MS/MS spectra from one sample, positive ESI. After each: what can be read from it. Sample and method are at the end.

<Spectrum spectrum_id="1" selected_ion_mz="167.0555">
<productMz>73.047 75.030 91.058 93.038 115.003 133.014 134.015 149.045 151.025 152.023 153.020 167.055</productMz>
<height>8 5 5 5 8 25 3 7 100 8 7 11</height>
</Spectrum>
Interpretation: Tentative composition C5H11O6+. The call may need more than this one scan. It comes off at 0.4 min.

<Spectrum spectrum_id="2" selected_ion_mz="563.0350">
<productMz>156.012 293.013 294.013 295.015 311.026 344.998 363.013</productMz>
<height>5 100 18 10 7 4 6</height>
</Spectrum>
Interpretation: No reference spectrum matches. Candidate ion formulas, none certain: C25H17NaO12P+ (100% of fragment height); C20H21O15P2+ (100% of fragment height). It comes off at 3.0 min.

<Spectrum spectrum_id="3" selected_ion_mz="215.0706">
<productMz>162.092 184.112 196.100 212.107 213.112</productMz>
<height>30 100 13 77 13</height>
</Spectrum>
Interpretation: Tentative composition C13H11O3+. Another ion of the same compound would help confirm this. Some main peaks are unassigned, so the spectrum may be mixed. It comes off at 6.1 min.

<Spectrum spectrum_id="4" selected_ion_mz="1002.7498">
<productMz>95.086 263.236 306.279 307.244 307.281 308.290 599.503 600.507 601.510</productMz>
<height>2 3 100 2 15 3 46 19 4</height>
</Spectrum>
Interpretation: Likely formula C59H104NO9P ([M+H]+, ion C59H105NO9P+). Likely class: Glycerophospholipids. Estimated probability 0.94. It comes off at 8.6 min.
Candidates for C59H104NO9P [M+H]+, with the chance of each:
- CCCCCC=CCC=CCCCCCCCC(=O)NCCOP(=O)(O)OCC(COC(=O)CCCCCCCC=CCC=CCCCCC)OC(=O)CCCCCCCC=CCC=CCCCCC (0.30)
- CCCC=CCC=CCCCCCCCC(=O)OCC(COP(=O)(O)OCCNC(=O)CCCCCCCC=CCC=CCCCCC)OC(=O)CCCCCCCCCC=CCC=CCCCCC (0.06)
- none of these (0.64)

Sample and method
Acquired on: maXis
Preparation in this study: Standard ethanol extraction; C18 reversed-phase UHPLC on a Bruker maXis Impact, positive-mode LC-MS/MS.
Sample: material: standard mix; run type: standard; extract: ethanol; method: C18 RP-UHPLC, positive mode, maXis Impact
Study: GFOP - Food - Plate10 complex condiments
